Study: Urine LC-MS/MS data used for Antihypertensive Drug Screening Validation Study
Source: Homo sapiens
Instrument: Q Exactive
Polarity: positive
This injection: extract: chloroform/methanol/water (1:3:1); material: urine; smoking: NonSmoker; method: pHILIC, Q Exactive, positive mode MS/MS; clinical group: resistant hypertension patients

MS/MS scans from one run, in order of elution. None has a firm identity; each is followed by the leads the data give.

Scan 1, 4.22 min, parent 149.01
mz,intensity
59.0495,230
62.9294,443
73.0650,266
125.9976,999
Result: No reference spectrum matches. No confident formula.

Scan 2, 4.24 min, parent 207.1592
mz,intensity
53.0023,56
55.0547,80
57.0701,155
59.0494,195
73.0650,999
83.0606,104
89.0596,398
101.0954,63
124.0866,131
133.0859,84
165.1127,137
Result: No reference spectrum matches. No confident formula. By mass alone: 165.1127 C7H17O4+, 89.0596 C4H9O2+, 73.0650 C4H9O+, 59.0494 C3H7O+, 57.0701 C4H9+. Often a marker: 89.0596 (polyethylene glycol unit); isomers are possible.

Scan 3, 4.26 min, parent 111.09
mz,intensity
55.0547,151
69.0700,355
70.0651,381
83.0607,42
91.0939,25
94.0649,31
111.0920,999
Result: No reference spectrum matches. No confident formula. By mass alone: 94.0649 C6H8N+, 83.0607 C4H7N2+, 70.0651 C4H8N+, 69.0700 C5H9+. Often a marker: 70.0651 (proline immonium); isomers are possible.

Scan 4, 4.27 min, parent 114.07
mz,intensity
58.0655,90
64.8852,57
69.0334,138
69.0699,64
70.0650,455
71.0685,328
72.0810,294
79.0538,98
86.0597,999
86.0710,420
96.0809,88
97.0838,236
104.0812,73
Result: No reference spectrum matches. No confident formula.

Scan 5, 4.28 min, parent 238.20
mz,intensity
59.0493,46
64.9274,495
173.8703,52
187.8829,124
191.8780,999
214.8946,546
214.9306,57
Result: Likely inorganic or metal-containing ion.

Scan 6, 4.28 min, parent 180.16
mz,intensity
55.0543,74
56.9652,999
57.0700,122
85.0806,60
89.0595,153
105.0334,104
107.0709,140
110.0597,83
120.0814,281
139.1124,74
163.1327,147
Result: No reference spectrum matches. No confident formula. By mass alone: 163.1327 C8H19O3+, 107.0709 C4H11O3+.

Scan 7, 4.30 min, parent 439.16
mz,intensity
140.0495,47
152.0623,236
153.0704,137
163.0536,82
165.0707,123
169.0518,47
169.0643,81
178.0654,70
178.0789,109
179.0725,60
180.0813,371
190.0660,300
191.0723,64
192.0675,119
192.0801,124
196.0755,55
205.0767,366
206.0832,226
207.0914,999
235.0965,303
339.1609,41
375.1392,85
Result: Probably not a sample metabolite as such: calcium adduct ion, CaC15H31N2O10+.

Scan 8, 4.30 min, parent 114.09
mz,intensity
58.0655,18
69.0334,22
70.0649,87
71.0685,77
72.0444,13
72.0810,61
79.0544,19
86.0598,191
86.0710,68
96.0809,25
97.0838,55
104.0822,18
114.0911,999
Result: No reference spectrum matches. No confident formula. By mass alone: 96.0809 C6H10N+, 86.0710 C3H8N3+, 86.0598 C4H8NO+, 72.0810 C4H10N+, 70.0649 C4H8N+. Often a marker: 70.0649 (proline immonium); isomers are possible.

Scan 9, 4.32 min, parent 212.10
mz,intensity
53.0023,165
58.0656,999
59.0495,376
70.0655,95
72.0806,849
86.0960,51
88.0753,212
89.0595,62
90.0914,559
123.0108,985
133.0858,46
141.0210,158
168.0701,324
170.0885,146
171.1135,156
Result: Best ion formula, uncertain: C11H15O4+. What was isolated is the M+1 isotope of that ion.

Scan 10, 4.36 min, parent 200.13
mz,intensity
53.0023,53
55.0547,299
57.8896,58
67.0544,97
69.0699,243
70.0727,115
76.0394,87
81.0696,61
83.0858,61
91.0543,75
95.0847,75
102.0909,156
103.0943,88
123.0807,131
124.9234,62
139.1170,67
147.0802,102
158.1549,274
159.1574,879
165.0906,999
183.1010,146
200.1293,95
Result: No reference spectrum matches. No confident formula. By mass alone: 123.0807 C8H11O+, 76.0394 C2H6NO2+, 69.0699 C5H9+, 67.0544 C5H7+, 55.0547 C4H7+.

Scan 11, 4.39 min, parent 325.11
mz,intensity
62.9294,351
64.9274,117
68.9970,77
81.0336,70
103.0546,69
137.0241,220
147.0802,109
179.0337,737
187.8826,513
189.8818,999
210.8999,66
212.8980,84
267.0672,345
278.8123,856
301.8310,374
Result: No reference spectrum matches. No confident formula. By mass alone: 103.0546 C8H7+, 81.0336 C5H5O+.

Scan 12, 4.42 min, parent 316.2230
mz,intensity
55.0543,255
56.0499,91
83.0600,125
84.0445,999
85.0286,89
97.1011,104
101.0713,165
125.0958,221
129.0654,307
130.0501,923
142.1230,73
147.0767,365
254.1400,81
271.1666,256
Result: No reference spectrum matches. No confident formula. By mass alone: 147.0767 C5H11N2O3+, 130.0501 C5H8NO3+, 125.0958 C8H13O+, 84.0445 C4H6NO+, 55.0543 C4H7+. Often a marker: 84.0445 (glutamate or glutamine fragment); isomers are possible.

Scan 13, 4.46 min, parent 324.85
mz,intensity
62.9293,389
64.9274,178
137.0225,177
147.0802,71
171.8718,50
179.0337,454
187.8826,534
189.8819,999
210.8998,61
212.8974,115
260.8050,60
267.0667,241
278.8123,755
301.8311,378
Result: Likely inorganic or metal-containing ion. A better scan would help confirm this.

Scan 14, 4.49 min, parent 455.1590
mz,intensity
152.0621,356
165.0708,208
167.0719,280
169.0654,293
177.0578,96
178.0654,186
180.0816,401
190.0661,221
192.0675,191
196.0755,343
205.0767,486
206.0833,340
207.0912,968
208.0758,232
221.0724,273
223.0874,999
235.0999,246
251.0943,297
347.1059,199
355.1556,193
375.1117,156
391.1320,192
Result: Probably not a sample metabolite as such: calcium adduct ion, CaC15H33N3O8S+.

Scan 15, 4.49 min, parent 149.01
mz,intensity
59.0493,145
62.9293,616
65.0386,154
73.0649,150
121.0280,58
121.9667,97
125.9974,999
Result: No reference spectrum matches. No confident formula.

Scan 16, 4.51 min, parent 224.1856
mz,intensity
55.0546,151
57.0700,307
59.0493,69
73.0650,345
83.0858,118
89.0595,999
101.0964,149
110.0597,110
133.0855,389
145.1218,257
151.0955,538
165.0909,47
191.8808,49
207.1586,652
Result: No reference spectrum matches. No confident formula.

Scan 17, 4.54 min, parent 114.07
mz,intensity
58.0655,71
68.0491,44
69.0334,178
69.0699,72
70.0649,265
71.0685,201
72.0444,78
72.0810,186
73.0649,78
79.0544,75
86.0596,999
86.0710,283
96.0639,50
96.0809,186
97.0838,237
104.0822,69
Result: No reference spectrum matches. No confident formula.

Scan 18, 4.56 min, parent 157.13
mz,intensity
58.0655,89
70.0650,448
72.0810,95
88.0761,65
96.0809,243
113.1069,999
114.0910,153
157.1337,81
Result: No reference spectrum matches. No confident formula. By mass alone: 113.1069 C6H13N2+.

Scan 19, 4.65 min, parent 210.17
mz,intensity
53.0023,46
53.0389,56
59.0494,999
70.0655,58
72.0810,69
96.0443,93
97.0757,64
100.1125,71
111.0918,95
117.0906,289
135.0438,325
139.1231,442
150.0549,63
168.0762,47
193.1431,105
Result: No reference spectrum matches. No confident formula. By mass alone: 139.1231 C8H15N2+, 111.0918 C6H11N2+, 97.0757 C5H9N2+.

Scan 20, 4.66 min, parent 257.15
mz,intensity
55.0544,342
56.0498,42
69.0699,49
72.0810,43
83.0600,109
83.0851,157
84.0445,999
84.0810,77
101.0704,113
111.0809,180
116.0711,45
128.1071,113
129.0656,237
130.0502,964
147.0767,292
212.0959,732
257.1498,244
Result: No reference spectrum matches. No confident formula. By mass alone: 147.0767 C5H11N2O3+, 130.0502 C5H8NO3+, 129.0656 C5H9N2O2+, 84.0445 C4H6NO+, 55.0544 C4H7+. Often a marker: 84.0445 (glutamate or glutamine fragment); isomers are possible.

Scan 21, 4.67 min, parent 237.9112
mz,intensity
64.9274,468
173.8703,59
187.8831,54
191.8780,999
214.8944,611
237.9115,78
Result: Likely inorganic or metal-containing ion.

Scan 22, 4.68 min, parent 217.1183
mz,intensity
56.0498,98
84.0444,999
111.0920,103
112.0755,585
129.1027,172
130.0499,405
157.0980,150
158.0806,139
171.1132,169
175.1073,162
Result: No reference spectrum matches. No confident formula. By mass alone: 171.1132 C8H15N2O2+, 130.0499 C5H8NO3+, 129.1027 C6H13N2O+, 112.0755 C6H10NO+, 84.0444 C4H6NO+. Often a marker: 84.0444 (glutamate or glutamine fragment); isomers are possible.
